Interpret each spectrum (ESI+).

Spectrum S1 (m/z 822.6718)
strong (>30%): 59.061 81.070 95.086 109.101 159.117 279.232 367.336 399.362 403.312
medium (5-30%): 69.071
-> Fragments with one fitting formula: 159.117 C12H15+, 109.101 C8H13+, 95.086 C7H11+, 81.070 C6H9+, 69.071 C5H9+, 59.061 C2H7N2+. Observed at 12.2 min.

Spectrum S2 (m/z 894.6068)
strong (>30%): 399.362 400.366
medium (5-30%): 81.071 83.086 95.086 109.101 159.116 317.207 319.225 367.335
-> Fragments with one fitting formula: 109.101 C8H13+, 95.086 C7H11+, 83.086 C6H11+, 81.071 C6H9+. Observed at 12.0 min.

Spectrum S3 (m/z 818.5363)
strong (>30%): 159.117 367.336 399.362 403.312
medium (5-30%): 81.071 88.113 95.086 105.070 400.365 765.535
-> Fragments with one fitting formula: 159.117 C12H15+, 105.070 C8H9+, 95.086 C7H11+, 88.113 C5H14N+, 81.071 C6H9+. Observed at 12.0 min.

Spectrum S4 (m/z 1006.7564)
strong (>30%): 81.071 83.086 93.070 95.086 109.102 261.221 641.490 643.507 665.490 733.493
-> Fragments with one fitting formula: 109.102 C8H13+, 95.086 C7H11+, 93.070 C7H9+, 83.086 C6H11+, 81.071 C6H9+. Observed at 12.0 min.

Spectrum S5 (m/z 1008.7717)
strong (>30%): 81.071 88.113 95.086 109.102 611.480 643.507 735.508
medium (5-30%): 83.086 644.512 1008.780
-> Fragments with one fitting formula: 109.102 C8H13+, 95.086 C7H11+, 88.113 C5H14N+, 83.086 C6H11+, 81.071 C6H9+. Observed at 12.4 min.

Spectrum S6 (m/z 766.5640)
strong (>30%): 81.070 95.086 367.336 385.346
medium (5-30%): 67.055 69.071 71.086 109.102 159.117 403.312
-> Fragments with one fitting formula: 159.117 C12H15+, 109.102 C8H13+, 95.086 C7H11+, 81.070 C6H9+, 71.086 C5H11+, 69.071 C5H9+, 67.055 C5H7+. Observed at 12.1 min.

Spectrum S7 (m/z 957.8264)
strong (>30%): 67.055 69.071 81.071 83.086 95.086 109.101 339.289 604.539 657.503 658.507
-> Fragments with one fitting formula: 109.101 C8H13+, 95.086 C7H11+, 83.086 C6H11+, 81.071 C6H9+, 69.071 C5H9+, 67.055 C5H7+. Observed at 12.3 min.

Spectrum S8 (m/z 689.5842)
strong (>30%): 81.071 [C6H9+] 95.086 [C7H11+] 147.117 [C11H15+] 369.351 [C27H45+]
medium (5-30%): 83.086 [C6H11+] 93.070 [C7H9+] 109.102 [C8H13+] 135.117 [C10H15+] 161.132 [C12H17+] 370.355
-> Likely the lipid CE 20:4;O (C47H76O3, [M+H]+). Observed at 12.2 min.

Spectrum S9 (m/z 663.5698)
strong (>30%): 369.351 [C27H45+]
medium (5-30%): 81.071 [C6H9+] 95.086 [C7H11+] 109.102 [C8H13+] 135.117 [C10H15+] 147.117 [C11H15+] 161.132 [C12H17+] 175.148 [C13H19+] 277.216 [C18H29O2+] 295.227 [C18H31O3+]
-> Tentatively CCCc1oc(CCCCCCCCC(=O)OC2CCC3(C)C(=CCC4C3CCC3(C)C(C(C)CCCC(C)C)CCC43)C2)c(C)c1C or a related isomer (C45H74O3, [M+H]+). Likely class: Steroids and steroid derivatives. Observed at 11.8 min.

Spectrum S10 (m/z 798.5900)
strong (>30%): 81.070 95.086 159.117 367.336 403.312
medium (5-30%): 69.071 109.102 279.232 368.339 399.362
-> Fragments with one fitting formula: 159.117 C12H15+, 109.102 C8H13+, 95.086 C7H11+, 81.070 C6H9+, 69.071 C5H9+. Observed at 12.0 min.

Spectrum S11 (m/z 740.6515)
strong (>30%): 369.352 [C27H45+] 740.656 [C48H86NO4+ (precursor)]
medium (5-30%): 59.061 81.071 [C6H9+] 95.086 [C7H11+] 109.101 [C8H13+] 135.117 [C10H15+] 147.117 [C11H15+] 161.132 [C12H17+] 370.354
-> Ion formula probably C48H86NO4+. This scan alone may not settle the call. Observed at 11.8 min.

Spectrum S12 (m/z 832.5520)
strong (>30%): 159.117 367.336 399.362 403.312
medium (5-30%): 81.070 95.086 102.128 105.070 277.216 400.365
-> Fragments with one fitting formula: 159.117 C12H15+, 105.070 C8H9+, 102.128 C6H16N+, 95.086 C7H11+, 81.070 C6H9+. Observed at 12.1 min.

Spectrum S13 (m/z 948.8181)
strong (>30%): 67.055 [C5H7+] 69.071 [C5H9+] 81.071 [C6H9+] 83.086 [C6H11+] 95.086 [C7H11+] 109.102 [C8H13+] 601.518 [C39H69O4+] 603.534 [C39H71O4+] 617.513 [C39H69O5+] 619.528 [C39H71O5+]
-> Likely formula C58H106O8 ([M+NH4]+, ion C58H110NO8+). This scan alone may not settle the call. Observed at 11.9 min.

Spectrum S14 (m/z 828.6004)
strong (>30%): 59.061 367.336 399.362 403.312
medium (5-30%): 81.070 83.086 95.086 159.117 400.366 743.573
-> Fragments with one fitting formula: 159.117 C12H15+, 95.086 C7H11+, 83.086 C6H11+, 81.070 C6H9+, 59.061 C2H7N2+. Observed at 11.9 min.

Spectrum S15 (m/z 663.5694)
strong (>30%): 147.117 [C11H15+] 369.351 [C27H45+]
medium (5-30%): 81.070 [C6H9+] 95.086 [C7H11+] 109.101 [C8H13+] 135.117 [C10H15+] 161.132 [C12H17+] 277.216 [C18H29O2+] 295.227 [C18H31O3+] 370.355
-> Likely formula C45H74O3 ([M+H]+, ion C45H75O3+). Likely class: Steroids and steroid derivatives. Observed at 12.1 min.

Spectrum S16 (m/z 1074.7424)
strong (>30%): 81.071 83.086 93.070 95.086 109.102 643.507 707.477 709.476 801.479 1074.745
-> Fragments with one fitting formula: 109.102 C8H13+, 95.086 C7H11+, 93.070 C7H9+, 83.086 C6H11+, 81.071 C6H9+. Observed at 11.9 min.

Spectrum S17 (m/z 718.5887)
strong (>30%): 81.071 [C6H9+] 95.086 [C7H11+] 109.101 [C8H13+] 147.117 [C11H15+] 367.335 [C27H43+] 369.352 [C27H45+] 370.355 385.346 [C27H45O+] 403.313 [C27H44Cl+]
medium (5-30%): 161.133 [C12H17+]
-> Ion formula probably C45H81ClNO3+. Observed at 12.1 min.

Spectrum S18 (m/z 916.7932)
strong (>30%): 67.055 [C5H7+] 69.071 [C5H9+] 79.055 [C6H7+] 81.071 [C6H9+] 93.070 [C7H9+] 95.086 [C7H11+] 109.101 [C8H13+] 603.534 [C39H71O4+] 615.498 [C39H67O5+] 617.513 [C39H69O5+]
-> Ion formula probably C57H106NO7+. Observed at 12.3 min.

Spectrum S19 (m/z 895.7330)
strong (>30%): 895.735 [C55H100NaO7+ (precursor)]
medium (5-30%): 67.055 [C5H7+] 69.071 [C5H9+] 81.070 [C6H9+] 83.086 [C6H11+] 95.086 [C7H11+] 109.102 [C8H13+] 591.498 613.481 639.495 [C39H68NaO5+]
-> Ion formula probably C55H100NaO7+. Observed at 11.9 min.

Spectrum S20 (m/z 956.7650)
strong (>30%): 88.113 [C5H14N+]
medium (5-30%): 67.055 [C5H7+] 81.071 [C6H9+] 83.086 [C6H11+] 93.070 [C7H9+] 95.086 [C7H11+] 109.102 [C8H13+] 367.336 [C27H43+] 399.362 [C28H47O+] 683.503 [C41H72KO5+]
-> Ion formula probably C57H107KNO7+. This ion alone may not settle the call. Observed at 11.8 min.

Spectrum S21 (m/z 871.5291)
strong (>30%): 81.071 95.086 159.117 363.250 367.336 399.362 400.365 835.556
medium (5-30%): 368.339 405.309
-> Mass differences fit HCl to 835.556. Fragments with one fitting formula: 159.117 C12H15+, 95.086 C7H11+, 81.071 C6H9+. Observed at 12.1 min.

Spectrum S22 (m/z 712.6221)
strong (>30%): 369.352 [C27H45+]
medium (5-30%): 81.071 [C6H9+] 95.086 [C7H11+] 109.102 [C8H13+] 135.117 [C10H15+] 147.117 [C11H15+] 161.133 [C12H17+] 365.320 [C27H41+] 367.336 [C27H43+] 370.355
-> Tentatively CCCCCCCCC=CCCCCCCCC(=O)OC(=O)OC1CCC2(C)C(=CCC3C2CCC2(C)C(C(C)CCCC(C)C)CCC32)C1 or a related isomer (C46H78O4, [M+NH4]+). Likely class: Steroids and steroid derivatives. Observed at 12.0 min.

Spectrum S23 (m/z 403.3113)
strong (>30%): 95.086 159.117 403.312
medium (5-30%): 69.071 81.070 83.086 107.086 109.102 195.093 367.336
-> Ranked ion formulas (unconfirmed): C28H39N2+ (score 0.17, explains 93%). Mass differences fit HCl to 367.336. Fragments with one fitting formula: 159.117 C12H15+, 109.102 C8H13+, 107.086 C8H11+, 95.086 C7H11+, 83.086 C6H11+, 81.070 C6H9+, 69.071 C5H9+. Observed at 12.0 min.

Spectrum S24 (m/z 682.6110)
strong (>30%): 147.117 [C11H15+] 369.351 [C27H45+]
medium (5-30%): 81.070 [C6H9+] 95.086 [C7H11+] 109.101 [C8H13+] 135.117 [C10H15+] 149.132 [C11H17+] 161.132 [C12H17+] 367.336 [C27H43+] 370.354
-> Likely the lipid CE 18:2;O (C45H76O3, [M+NH4]+). Observed at 12.2 min.

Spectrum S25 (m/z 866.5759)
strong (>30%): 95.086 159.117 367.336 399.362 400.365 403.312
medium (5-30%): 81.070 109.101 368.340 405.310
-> Fragments with one fitting formula: 159.117 C12H15+, 109.101 C8H13+, 95.086 C7H11+, 81.070 C6H9+. Observed at 12.1 min.

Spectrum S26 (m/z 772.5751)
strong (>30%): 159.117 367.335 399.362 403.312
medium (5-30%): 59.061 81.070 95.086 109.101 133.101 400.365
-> Fragments with one fitting formula: 159.117 C12H15+, 133.101 C10H13+, 109.101 C8H13+, 95.086 C7H11+, 81.070 C6H9+, 59.061 C2H7N2+. Observed at 12.3 min.

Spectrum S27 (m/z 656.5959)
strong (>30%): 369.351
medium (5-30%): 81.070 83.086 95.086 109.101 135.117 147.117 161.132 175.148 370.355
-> Ranked ion formulas (unconfirmed): C43H78NO3+ (score 0.81, explains 94%). Assuming C43H78NO3+: peaks explained: 369.351 C27H45+, 175.148 C13H19+, 161.132 C12H17+, 147.117 C11H15+, 135.117 C10H15+, 109.101 C8H13+, 95.086 C7H11+, 83.086 C6H11+, 81.070 C6H9+. Observed at 12.1 min.

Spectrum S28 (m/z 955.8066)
strong (>30%): 81.070 [C6H9+] 95.086 [C7H11+] 955.794
medium (5-30%): 67.055 [C5H7+] 69.071 [C5H9+] 83.086 [C6H11+] 109.101 [C8H13+] 121.101 [C9H13+] 655.495 [C41H67O6+] 673.538
-> Ion formula probably C59H107N2O7+. This ion alone may not settle the call. Observed at 12.1 min.

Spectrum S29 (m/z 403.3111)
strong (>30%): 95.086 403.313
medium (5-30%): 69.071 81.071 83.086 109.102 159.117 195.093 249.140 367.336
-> Ranked ion formulas (unconfirmed): C28H39N2+ (score 0.15, explains 90%). Mass differences fit HCl to 367.336. Fragments with one fitting formula: 159.117 C12H15+, 109.102 C8H13+, 95.086 C7H11+, 83.086 C6H11+, 81.071 C6H9+, 69.071 C5H9+. Observed at 12.4 min.

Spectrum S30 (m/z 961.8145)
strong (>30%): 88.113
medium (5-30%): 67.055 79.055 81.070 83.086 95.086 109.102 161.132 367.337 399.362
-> Fragments with one fitting formula: 161.132 C12H17+, 109.102 C8H13+, 95.086 C7H11+, 88.113 C5H14N+, 83.086 C6H11+, 81.070 C6H9+, 79.055 C6H7+, 67.055 C5H7+. Observed at 12.0 min.

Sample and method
Organism: Homo sapiens
Extract: chloroform/methanol (2:1)
Material: plasma
Title: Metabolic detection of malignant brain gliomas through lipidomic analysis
